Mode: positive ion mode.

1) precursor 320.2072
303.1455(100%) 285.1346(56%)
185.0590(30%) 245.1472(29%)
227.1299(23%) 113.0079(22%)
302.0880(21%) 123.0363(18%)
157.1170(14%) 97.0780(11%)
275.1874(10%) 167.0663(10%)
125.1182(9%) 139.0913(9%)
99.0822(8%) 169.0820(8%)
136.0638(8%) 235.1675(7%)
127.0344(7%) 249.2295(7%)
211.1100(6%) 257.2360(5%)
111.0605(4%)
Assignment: Best ion formula, uncertain: C15H30NO6+. A better scan would help confirm this. Some main peaks are unassigned, so the spectrum may be mixed. Elutes at 4.3 min.

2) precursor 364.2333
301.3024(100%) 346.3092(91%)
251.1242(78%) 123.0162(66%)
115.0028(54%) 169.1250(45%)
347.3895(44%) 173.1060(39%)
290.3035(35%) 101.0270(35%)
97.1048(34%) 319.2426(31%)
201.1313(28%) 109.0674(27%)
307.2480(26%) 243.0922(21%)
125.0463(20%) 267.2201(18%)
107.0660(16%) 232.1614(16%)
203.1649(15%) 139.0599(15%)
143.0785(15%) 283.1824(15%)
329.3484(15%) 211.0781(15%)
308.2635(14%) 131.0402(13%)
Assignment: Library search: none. No confident formula. Low-mass fragments fit 115.0028 C4H3O4+. Elutes at 4.3 min.

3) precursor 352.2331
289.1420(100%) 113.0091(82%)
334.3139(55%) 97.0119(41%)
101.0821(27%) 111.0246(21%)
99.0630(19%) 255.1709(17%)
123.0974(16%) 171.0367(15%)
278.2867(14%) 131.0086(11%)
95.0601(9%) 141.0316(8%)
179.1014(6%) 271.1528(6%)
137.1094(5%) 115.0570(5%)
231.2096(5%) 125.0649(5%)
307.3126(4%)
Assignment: The ion is C16H34NO7+. A better scan would help confirm this. Some main peaks are unassigned, so the spectrum may be mixed. Elutes at 4.3 min.

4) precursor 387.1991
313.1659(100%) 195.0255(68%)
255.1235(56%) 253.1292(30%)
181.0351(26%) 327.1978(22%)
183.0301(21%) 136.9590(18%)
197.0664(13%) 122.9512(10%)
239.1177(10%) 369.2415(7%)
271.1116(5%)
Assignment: Ion C17H32NaO8+, likely [M+Na]+ of C17H32O8; structure open. A better scan would help confirm this. Confidence 0.80. Elutes at 4.4 min.
Peaks: 181.0351 C5H9O7+ | 197.0664 C6H13O7+ | 253.1292 C10H21O7+ | 313.1659 C16H25O6+

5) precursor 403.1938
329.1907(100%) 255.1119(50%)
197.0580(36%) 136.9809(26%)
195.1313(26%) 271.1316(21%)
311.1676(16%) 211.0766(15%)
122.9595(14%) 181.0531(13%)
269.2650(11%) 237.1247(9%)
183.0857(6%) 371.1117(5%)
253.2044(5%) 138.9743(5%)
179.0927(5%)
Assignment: Best ion formula, uncertain: C17H32NaO9+. A better scan would help confirm this. Elutes at 4.4 min.

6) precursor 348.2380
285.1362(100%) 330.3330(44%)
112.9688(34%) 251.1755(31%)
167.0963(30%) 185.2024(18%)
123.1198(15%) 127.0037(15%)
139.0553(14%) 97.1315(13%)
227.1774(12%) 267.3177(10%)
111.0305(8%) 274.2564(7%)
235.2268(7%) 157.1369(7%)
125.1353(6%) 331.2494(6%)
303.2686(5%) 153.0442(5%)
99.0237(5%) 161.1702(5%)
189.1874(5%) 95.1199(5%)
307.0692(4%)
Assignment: Best ion formula, uncertain: C17H34NO6+. A better scan would help confirm this. Some main peaks are unassigned, so the spectrum may be mixed. Elutes at 4.6 min.

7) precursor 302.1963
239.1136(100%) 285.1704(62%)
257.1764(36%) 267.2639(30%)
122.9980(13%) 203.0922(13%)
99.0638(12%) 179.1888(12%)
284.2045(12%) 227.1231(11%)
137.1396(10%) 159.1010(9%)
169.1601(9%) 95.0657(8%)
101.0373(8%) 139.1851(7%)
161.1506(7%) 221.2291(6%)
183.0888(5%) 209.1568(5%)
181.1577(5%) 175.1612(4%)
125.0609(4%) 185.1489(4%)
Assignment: Best ion formula, uncertain: C15H28NO5+. A better scan would help confirm this. Elutes at 4.6 min.

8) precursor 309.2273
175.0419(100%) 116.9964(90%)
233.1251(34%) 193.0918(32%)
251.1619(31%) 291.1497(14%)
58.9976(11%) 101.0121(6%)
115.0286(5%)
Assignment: The ion is C15H33O6+. A better scan would help confirm this. Some main peaks are unassigned, so the spectrum may be mixed. Elutes at 4.6 min.

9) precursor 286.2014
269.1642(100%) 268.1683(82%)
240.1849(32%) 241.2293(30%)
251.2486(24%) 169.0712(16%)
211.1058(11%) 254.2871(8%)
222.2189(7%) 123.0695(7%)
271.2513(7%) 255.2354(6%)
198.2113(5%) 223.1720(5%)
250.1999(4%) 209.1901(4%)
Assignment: Best ion formula, uncertain: C15H28NO4+. This ion alone may not settle the call. Elutes at 4.7 min.

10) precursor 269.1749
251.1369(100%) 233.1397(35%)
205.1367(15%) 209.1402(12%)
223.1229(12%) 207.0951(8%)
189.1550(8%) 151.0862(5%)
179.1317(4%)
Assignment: The ion is C15H25O4+. A better scan would help confirm this. Some main peaks are unassigned, so the spectrum may be mixed. Elutes at 4.8 min.

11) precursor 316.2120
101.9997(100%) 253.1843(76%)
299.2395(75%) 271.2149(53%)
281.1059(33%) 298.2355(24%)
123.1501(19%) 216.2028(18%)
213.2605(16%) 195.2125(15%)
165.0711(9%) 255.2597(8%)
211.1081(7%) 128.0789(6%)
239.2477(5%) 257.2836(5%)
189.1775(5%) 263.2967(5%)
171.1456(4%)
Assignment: The ion is C16H30NO5+. A better scan would help confirm this. Some main peaks are unassigned, so the spectrum may be mixed. Elutes at 4.8 min.

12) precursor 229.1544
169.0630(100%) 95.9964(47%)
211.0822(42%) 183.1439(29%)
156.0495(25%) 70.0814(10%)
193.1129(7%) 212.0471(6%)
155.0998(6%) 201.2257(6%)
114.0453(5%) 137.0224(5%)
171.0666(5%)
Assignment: The ion is C11H21N2O3+. A better scan would help confirm this. Some main peaks are unassigned, so the spectrum may be mixed. Elutes at 4.8 min.

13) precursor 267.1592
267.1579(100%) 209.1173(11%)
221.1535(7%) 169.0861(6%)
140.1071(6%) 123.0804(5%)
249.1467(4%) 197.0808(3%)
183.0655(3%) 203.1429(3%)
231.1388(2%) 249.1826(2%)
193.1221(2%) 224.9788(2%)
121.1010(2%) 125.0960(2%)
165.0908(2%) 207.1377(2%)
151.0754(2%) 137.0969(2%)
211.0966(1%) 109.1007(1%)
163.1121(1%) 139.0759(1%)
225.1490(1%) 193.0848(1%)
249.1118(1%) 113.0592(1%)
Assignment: Ion C15H23O4+, likely [M+H]+ of C15H22O4; structure open. Confidence 0.84. Elutes at 5.0 min.
Peaks: 109.1007 C8H13+ | 113.0592 C6H9O2+ | 121.1010 C9H13+ | 123.0804 C8H11O+ | 125.0960 C8H13O+ | 137.0969 C9H13O+ | 139.0759 C8H11O2+ | 151.0754 C9H11O2+ | 163.1121 C11H15O+ | 165.0908 C10H13O2+ | 169.0861 C9H13O3+ | 183.0655 C9H11O4+ | 193.1221 C12H17O2+ | 197.0808 C10H13O4+ | 203.1429 C14H19O+ | 207.1377 C13H19O2+ | 209.1173 C12H17O3+ | 211.0966 C11H15O4+ | 221.1535 C14H21O2+ | 225.1490 C13H21O3+ | 231.1388 C15H19O2+ | 267.1579 C15H23O4+ precursor

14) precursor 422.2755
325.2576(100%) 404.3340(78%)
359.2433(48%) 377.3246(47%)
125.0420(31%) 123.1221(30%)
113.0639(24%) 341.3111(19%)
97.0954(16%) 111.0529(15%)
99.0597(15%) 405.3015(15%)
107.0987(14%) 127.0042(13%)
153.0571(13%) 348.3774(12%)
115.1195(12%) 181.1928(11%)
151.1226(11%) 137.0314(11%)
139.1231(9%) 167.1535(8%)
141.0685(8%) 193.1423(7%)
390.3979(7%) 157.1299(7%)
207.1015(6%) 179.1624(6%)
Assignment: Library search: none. No confident formula. Low-mass fragments fit 167.1535 C10H19N2+, 151.1226 C9H15N2+, 139.1231 C8H15N2+. Elutes at 5.1 min.

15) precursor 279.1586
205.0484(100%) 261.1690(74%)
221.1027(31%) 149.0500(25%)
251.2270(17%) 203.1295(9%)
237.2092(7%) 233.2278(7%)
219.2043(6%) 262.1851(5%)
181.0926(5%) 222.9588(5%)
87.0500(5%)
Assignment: The ion is C16H23O4+. A better scan would help confirm this. Some main peaks are unassigned, so the spectrum may be mixed. Elutes at 5.1 min.

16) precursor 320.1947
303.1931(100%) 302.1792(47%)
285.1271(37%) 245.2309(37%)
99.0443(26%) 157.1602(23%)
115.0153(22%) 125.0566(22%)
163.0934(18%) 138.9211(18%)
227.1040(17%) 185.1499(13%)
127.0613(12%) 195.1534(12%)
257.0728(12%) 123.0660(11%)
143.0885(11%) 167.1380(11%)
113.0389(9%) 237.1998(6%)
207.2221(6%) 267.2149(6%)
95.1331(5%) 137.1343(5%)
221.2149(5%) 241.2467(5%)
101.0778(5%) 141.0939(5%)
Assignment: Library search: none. No confident formula. Low-mass fragments fit 113.0389 C9H5+, 99.0443 C5H7O2+. Elutes at 5.2 min.

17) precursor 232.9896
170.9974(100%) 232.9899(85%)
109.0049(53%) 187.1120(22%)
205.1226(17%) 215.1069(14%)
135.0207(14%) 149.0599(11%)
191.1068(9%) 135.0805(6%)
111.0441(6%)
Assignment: Best ion formula, uncertain: C6H12Cl2O3P+. Elutes at 5.2 min.

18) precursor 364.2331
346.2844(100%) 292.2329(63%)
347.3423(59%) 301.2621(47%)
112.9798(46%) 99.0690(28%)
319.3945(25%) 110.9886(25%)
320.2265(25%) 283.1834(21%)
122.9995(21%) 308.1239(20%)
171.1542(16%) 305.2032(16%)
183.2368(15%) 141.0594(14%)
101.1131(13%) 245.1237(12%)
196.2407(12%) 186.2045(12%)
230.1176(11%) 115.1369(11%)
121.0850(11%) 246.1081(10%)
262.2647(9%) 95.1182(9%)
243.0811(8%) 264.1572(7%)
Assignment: Best ion formula, uncertain: C17H34NO7+. This ion alone may not settle the call. Some main peaks are unassigned, so the spectrum may be mixed. Elutes at 5.3 min.

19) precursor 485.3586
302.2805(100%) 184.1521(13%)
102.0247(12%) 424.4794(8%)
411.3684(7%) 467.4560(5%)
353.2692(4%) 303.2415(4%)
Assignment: Tentatively CC1(C)CC(OC(=O)CCC(=O)OC2CC(C)(C)N(CCO)C(C)(C)C2)CC(C)(C)N1CCO (C26H48N2O6, [M+H]+). A better scan would help confirm this. Confidence 0.67. Elutes at 5.4 min.
Peaks: 353.2692 C21H37O4+
Possible structures for C26H48N2O6 [M+H]+ (probability): 67% CC1(C)CC(OC(=O)CCC(=O)OC2CC(C)(C)N(CCO)C(C)(C)C2)CC(C)(C)N1CCO | 4% CCON1C(C)(C)CC(OC(=O)CCC(=O)OC2CC(C)(C)N(OCC)C(C)(C)C2)CC1(C)C | 29% other

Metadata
Source: Homo sapiens
Instrument: LTQ Orbitrap Velos
Material: primary lung fibroblasts
Treatment: icMERS-CoV infection
Time: 0 h
Method: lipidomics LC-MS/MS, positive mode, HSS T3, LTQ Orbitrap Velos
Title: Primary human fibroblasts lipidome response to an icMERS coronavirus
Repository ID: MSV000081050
